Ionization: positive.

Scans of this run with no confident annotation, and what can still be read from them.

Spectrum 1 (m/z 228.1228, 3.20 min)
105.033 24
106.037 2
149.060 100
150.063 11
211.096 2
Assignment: [M+NH4]+ of C11H14O4, probably 2-(2-Hydroxyethoxy)ethyl benzoate, O=C(OCCOCCO)c1ccccc1. Likely class: Benzene and substituted derivatives. (p = 0.82).
Assigned peaks: 105.033 = C7H5O+ benzoyl | 149.060 = C9H9O2+ (piece *CCOC(=O)c1ccccc1)
Structure candidates for C11H14O4 [M+NH4]+, most likely first: 2-(2-Hydroxyethoxy)ethyl benzoate, O=C(OCCOCCO)c1ccccc1: 82% | other: 18%

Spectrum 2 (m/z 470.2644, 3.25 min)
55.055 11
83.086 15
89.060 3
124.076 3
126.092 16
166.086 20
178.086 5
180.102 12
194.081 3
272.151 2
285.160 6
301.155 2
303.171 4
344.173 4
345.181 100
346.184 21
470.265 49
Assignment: Best ion formula, uncertain: C26H36N3O5+. May be an in-source fragment. (p = 0.82).
Assigned peaks: 55.055 = C4H7+ | 83.086 = C6H11+ | 126.092 = C7H12NO+ | 166.086 = C9H12NO2+ | 178.086 = C10H12NO2+ | 180.102 = C10H14NO2+ | 285.160 = C17H21N2O2+ (loss of C9H15NO3) | 345.181 = C19H25N2O4+ (loss of C7H11NO) | 470.265 = precursor

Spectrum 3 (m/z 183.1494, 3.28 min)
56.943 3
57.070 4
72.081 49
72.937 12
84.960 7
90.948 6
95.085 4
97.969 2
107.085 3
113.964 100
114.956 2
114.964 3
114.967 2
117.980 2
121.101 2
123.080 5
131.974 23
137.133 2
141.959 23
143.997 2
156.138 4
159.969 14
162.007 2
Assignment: Ion C10H19N2O+, likely [M+H]+ of C10H18N2O; structure open. Much of the strong signal is not assigned to this ion.

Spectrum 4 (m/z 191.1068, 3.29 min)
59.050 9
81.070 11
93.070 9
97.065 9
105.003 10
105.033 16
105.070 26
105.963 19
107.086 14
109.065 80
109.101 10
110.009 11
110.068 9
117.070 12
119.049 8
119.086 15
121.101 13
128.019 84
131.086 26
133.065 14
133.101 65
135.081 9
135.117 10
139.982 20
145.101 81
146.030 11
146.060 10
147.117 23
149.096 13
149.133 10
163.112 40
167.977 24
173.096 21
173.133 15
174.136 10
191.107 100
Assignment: The ion is C12H15O2+. (p = 1.00).
Assigned peaks: 59.050 = C3H7O+ (loss of C9H8O) | 81.070 = C6H9+ (loss of C6H6O2) | 93.070 = C7H9+ (loss of C5H6O2) | 97.065 = C6H9O+ (loss of C6H6O) | 105.033 = C7H5O+ (loss of C5H10O) | 105.070 = C8H9+ (loss of C4H6O2) | 107.086 = C8H11+ (loss of C4H4O2) | 109.065 = C7H9O+ (loss of C5H6O) | 109.101 = C8H13+ (loss of C4H2O2) | 117.070 = C9H9+ (loss of C3H6O2) | 119.049 = C8H7O+ (loss of C4H8O) | 119.086 = C9H11+ (loss of C3H4O2) | 121.101 = C9H13+ (loss of C3H2O2) | 131.086 = C10H11+ (loss of C2H4O2) | 133.065 = C9H9O+ (loss of C3H6O) | 133.101 = C10H13+ (loss of C2H2O2) | 135.081 = C9H11O+ (loss of C3H4O) | 135.117 = C10H15+ (loss of C2O2) | 145.101 = C11H13+ (loss of CH2O2) | 147.117 = C11H15+ (loss of CO2) | 149.096 = C10H13O+ (loss of C2H2O) | 163.112 = C11H15O+ (loss of CO) | 173.096 = C12H13O+ (loss of H2O) | 191.107 = precursor

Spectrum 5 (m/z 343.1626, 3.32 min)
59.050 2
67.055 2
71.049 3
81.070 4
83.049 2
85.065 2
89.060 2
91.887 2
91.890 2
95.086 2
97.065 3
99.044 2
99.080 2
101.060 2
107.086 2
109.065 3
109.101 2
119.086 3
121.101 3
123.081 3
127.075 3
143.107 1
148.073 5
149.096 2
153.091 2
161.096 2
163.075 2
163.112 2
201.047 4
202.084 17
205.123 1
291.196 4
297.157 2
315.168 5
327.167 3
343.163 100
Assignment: Best ion formula, uncertain: C17H24N2NaO4+. (p = 0.64).
Assigned peaks: 59.050 = C3H7O+ | 67.055 = C5H7+ | 71.049 = C4H7O+ | 81.070 = C6H9+ | 83.049 = C5H7O+ | 85.065 = C5H9O+ | 95.086 = C7H11+ | 97.065 = C6H9O+ | 99.044 = C5H7O2+ | 99.080 = C6H11O+ | 101.060 = C5H9O2+ | 107.086 = C8H11+ | 109.065 = C7H9O+ | 109.101 = C8H13+ | 119.086 = C9H11+ | 121.101 = C9H13+ | 123.081 = C8H11O+ | 127.075 = C7H11O2+ | 143.107 = C8H15O2+ | 148.073 = C7H11NNaO+ (loss of C10H13NO3) | 149.096 = C10H13O+ (loss of C7H11N2NaO3) | 153.091 = C9H13O2+ (loss of C8H11N2NaO2) | 161.096 = C11H13O+ (loss of C6H11N2NaO3) | 163.075 = C10H11O2+ (loss of C7H13N2NaO2) | 163.112 = C11H15O+ (loss of C6H9N2NaO3) | 202.084 = C10H13NNaO2+ (loss of C7H11NO2) | 205.123 = C13H17O2+ (loss of C4H7N2NaO2) | 297.157 = C16H22N2NaO2+ (loss of CH2O2) | 315.168 = C16H24N2NaO3+ (loss of CO) | 343.163 = precursor
Structure candidates for C17H24N2O4 [M+Na]+, most likely first: COc1ccc(CCNC(=O)C(=O)N2CCCCC2)cc1OC: 20% | N'-cyclopentyl-N-[2-(3,4-dimethoxyphenyl)ethyl]oxamide, COc1ccc(CCNC(=O)C(=O)NC2CCCC2)cc1OC: 4% | other: 76%

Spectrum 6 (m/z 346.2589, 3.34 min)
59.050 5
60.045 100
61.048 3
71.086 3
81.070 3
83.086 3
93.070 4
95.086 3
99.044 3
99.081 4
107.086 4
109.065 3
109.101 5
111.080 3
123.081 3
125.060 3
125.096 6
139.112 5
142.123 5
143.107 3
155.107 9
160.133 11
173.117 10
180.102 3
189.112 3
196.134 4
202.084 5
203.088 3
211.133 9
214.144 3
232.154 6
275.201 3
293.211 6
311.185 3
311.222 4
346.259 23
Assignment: Best ion formula, uncertain: C18H36NO5+. This scan alone may not settle the call. (p = 0.81).
Assigned peaks: 59.050 = C3H7O+ | 60.045 = C2H6NO+ | 109.101 = C8H13+ | 125.096 = C8H13O+ | 139.112 = C9H15O+ | 142.123 = C8H16NO+ | 155.107 = C9H15O2+ (loss of C9H21NO3) | 160.133 = C8H18NO2+ (loss of C10H18O3) | 173.117 = C9H17O3+ (loss of C9H19NO2) | 232.154 = C11H22NO4+ (loss of C7H14O) | 293.211 = C18H29O3+ (loss of 2 H2O + NH3) | 346.259 = precursor

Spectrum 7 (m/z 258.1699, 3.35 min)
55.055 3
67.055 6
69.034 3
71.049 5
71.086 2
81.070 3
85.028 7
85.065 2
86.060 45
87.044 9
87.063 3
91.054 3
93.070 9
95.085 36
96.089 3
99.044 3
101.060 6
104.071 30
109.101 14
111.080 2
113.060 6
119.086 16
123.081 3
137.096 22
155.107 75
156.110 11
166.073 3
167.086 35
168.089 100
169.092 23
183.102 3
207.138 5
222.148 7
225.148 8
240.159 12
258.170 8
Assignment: Ion C13H24NO4+, likely [M+H]+ of C13H23NO4; structure open. (p = 0.84).
Assigned peaks: 67.055 = C5H7+ (loss of C8H17NO4) | 71.049 = C4H7O+ (loss of C9H17NO3) | 85.028 = C4H5O2+ (loss of C9H19NO2) | 86.060 = C4H8NO+ (loss of C9H16O3) | 87.044 = C4H7O2+ (loss of C9H17NO2) | 93.070 = C7H9+ (loss of C6H15NO4) | 95.085 = C7H11+ (loss of C6H13NO4) | 101.060 = C5H9O2+ (loss of C8H15NO2) | 104.071 = C4H10NO2+ (loss of C9H14O2) | 109.101 = C8H13+ (loss of C5H11NO4) | 113.060 = C6H9O2+ (loss of C7H15NO2) | 119.086 = C9H11+ (loss of C4H13NO4) | 137.096 = C9H13O+ (loss of C4H11NO3) | 155.107 = C9H15O2+ (loss of C4H9NO2) | 222.148 = C13H20NO2+ (loss of 2 H2O) | 240.159 = C13H22NO3+ (loss of H2O) | 258.170 = precursor

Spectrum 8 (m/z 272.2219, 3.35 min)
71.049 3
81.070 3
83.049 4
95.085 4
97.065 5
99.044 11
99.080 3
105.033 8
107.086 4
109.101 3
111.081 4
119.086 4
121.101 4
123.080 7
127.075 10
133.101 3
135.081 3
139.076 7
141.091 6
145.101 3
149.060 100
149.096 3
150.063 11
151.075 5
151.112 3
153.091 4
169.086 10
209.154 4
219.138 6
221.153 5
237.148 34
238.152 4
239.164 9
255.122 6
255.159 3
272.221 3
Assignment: Best ion formula, uncertain: C15H30NO3+.

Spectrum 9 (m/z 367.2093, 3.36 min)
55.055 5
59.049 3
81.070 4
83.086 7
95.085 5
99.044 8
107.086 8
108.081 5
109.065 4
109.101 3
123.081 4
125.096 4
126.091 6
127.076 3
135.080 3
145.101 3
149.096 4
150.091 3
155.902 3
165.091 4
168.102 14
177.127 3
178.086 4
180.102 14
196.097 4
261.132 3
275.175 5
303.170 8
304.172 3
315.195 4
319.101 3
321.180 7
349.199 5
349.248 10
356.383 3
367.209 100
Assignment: Best ion formula, uncertain: C18H32NaO6+. This scan alone may not settle the call.

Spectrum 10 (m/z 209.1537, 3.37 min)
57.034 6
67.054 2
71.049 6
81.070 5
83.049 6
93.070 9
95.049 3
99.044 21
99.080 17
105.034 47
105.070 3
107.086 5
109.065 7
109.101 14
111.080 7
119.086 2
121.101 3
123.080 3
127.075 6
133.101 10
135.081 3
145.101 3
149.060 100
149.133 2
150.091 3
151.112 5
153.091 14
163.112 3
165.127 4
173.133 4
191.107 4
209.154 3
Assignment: Ion C13H21O2+, likely [M+H]+ of C13H20O2; structure open. (p = 0.89).
Assigned peaks: 57.034 = C3H5O+ (loss of C10H16O) | 71.049 = C4H7O+ (loss of C9H14O) | 81.070 = C6H9+ (loss of C7H12O2) | 83.049 = C5H7O+ (loss of C8H14O) | 93.070 = C7H9+ (loss of C6H12O2) | 99.044 = C5H7O2+ (loss of C8H14) | 99.080 = C6H11O+ (loss of C7H10O) | 105.034 = C7H5O+ (loss of C6H16O) | 107.086 = C8H11+ (loss of C5H10O2) | 109.065 = C7H9O+ (loss of C6H12O) | 109.101 = C8H13+ (loss of C5H8O2) | 111.080 = C7H11O+ (loss of C6H10O) | 127.075 = C7H11O2+ (loss of C6H10) | 133.101 = C10H13+ (loss of C3H8O2) | 151.112 = C10H15O+ (loss of C3H6O) | 153.091 = C9H13O2+ (loss of C4H8) | 209.154 = precursor

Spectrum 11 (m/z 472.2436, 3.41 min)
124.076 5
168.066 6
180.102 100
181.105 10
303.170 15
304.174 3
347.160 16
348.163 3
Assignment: Best ion formula, uncertain: C25H34N3O6+. This scan alone may not settle the call. (p = 0.70).
Assigned peaks: 124.076 = C7H10NO+ | 168.066 = C8H10NO3+ | 180.102 = C10H14NO2+ | 303.170 = C17H23N2O3+ (loss of C8H11NO3) | 347.160 = C18H23N2O5+ (loss of C7H11NO)

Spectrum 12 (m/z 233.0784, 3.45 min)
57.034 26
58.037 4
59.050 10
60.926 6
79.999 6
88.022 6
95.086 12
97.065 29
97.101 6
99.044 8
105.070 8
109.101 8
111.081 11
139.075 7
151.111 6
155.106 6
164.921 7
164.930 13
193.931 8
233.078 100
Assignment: [M+Na]+ of C11H14O4; best candidate, uncertain: Dimethyl carbate, COC(=O)C1C2C=CC(C2)C1C(=O)OC. This scan alone may not settle the call. (p = 0.53).
Assigned peaks: 57.034 = C3H5O+ (loss of C8H9NaO3) | 59.050 = C3H7O+ (loss of C8H7NaO3) | 95.086 = C7H11+ (loss of C4H3NaO4) | 97.065 = C6H9O+ (loss of C5H5NaO3) | 97.101 = C7H13+ (loss of C4HNaO4) | 99.044 = C5H7O2+ (loss of C6H7NaO2) | 105.070 = C8H9+ (loss of C3H5NaO4) | 109.101 = C8H13+ (loss of C3HNaO4) | 111.081 = C7H11O+ (loss of C4H3NaO3) | 139.075 = C8H11O2+ (loss of C3H3NaO2) | 233.078 = precursor
Structure candidates for C11H14O4 [M+Na]+, most likely first: Dimethyl carbate, COC(=O)C1C2C=CC(C2)C1C(=O)OC: 53% | other: 47%

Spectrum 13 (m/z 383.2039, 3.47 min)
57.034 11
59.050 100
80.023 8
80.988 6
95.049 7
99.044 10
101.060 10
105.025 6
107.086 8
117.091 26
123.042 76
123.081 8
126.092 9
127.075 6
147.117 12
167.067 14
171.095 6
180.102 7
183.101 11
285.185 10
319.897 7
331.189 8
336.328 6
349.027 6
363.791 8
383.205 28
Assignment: Ion C18H32NaO7+, likely [M+Na]+ of C18H32O7; structure open. This ion alone may not settle the call. (p = 0.74).
Assigned peaks: 57.034 = C3H5O+ | 59.050 = C3H7O+ | 95.049 = C6H7O+ | 99.044 = C5H7O2+ | 101.060 = C5H9O2+ | 107.086 = C8H11+ | 117.091 = C6H13O2+ | 123.042 = C5H8NaO2+ | 123.081 = C8H11O+ | 127.075 = C7H11O2+ | 147.117 = C11H15+ | 167.067 = C7H12NaO3+ | 183.101 = C10H15O3+ | 383.205 = precursor

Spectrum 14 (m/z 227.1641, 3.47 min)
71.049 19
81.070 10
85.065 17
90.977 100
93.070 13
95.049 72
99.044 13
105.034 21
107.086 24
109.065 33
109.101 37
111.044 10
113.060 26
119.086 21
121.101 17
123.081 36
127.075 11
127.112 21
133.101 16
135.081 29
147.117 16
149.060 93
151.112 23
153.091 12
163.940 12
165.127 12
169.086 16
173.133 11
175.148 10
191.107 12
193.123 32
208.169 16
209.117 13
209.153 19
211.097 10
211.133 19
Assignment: Ion C13H23O3+, likely [M+H]+ of C13H22O3; structure open. (p = 0.88).
Assigned peaks: 71.049 = C4H7O+ (loss of C9H16O2) | 81.070 = C6H9+ (loss of C7H14O3) | 85.065 = C5H9O+ (loss of C8H14O2) | 93.070 = C7H9+ (loss of C6H14O3) | 95.049 = C6H7O+ (loss of C7H16O2) | 99.044 = C5H7O2+ (loss of C8H16O) | 105.034 = C7H5O+ (loss of C6H18O2) | 107.086 = C8H11+ (loss of C5H12O3) | 109.065 = C7H9O+ (loss of C6H14O2) | 109.101 = C8H13+ (loss of C5H10O3) | 111.044 = C6H7O2+ (loss of C7H16O) | 113.060 = C6H9O2+ (loss of C7H14O) | 119.086 = C9H11+ (loss of C4H12O3) | 121.101 = C9H13+ (loss of C4H10O3) | 123.081 = C8H11O+ (loss of C5H12O2) | 127.075 = C7H11O2+ (loss of C6H12O) | 127.112 = C8H15O+ (loss of C5H8O2) | 133.101 = C10H13+ (loss of C3H10O3) | 147.117 = C11H15+ (loss of C2H8O3) | 151.112 = C10H15O+ (loss of C3H8O2) | 153.091 = C9H13O2+ (loss of C4H10O) | 165.127 = C11H17O+ (loss of C2H6O2) | 169.086 = C9H13O3+ (loss of C4H10) | 173.133 = C13H17+ (loss of 3 H2O) | 193.123 = C12H17O2+ (loss of CH6O) | 209.153 = C13H21O2+ (loss of H2O) | 211.133 = C12H19O3+ (loss of CH4)

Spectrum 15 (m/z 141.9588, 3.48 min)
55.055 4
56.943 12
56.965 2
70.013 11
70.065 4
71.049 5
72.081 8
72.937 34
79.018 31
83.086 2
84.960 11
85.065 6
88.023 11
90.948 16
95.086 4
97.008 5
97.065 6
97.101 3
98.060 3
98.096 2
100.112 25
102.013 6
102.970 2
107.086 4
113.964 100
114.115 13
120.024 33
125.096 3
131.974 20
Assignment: Likely iron adduct ion: FeC3H4NO2+. (p = 0.97)

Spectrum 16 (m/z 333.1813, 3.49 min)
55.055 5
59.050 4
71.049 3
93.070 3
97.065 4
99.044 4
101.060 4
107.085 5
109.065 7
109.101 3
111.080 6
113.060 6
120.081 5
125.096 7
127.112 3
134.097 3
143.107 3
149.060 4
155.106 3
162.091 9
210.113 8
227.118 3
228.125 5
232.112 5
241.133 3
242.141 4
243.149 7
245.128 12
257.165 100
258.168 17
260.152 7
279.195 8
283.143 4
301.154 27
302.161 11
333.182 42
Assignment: Ion C18H25N2O4+, likely [M+H]+ of C18H24N2O4; structure open. This scan alone may not settle the call. (p = 0.89).
Assigned peaks: 55.055 = C4H7+ | 97.065 = C6H9O+ | 107.085 = C8H11+ | 109.065 = C7H9O+ | 111.080 = C7H11O+ | 113.060 = C6H9O2+ | 120.081 = C8H10N+ | 125.096 = C8H13O+ | 162.091 = C10H12NO+ (loss of C8H13NO3) | 210.113 = C11H16NO3+ (loss of C7H9NO) | 232.112 = C17H14N+ (loss of CH11NO4) | 243.149 = C15H19N2O+ (loss of C3H6O3) | 245.128 = C14H17N2O2+ (loss of C4H8O2) | 257.165 = C16H21N2O+ (loss of C2H4O3) | 301.154 = C17H21N2O3+ (loss of CH4O) | 333.182 = precursor
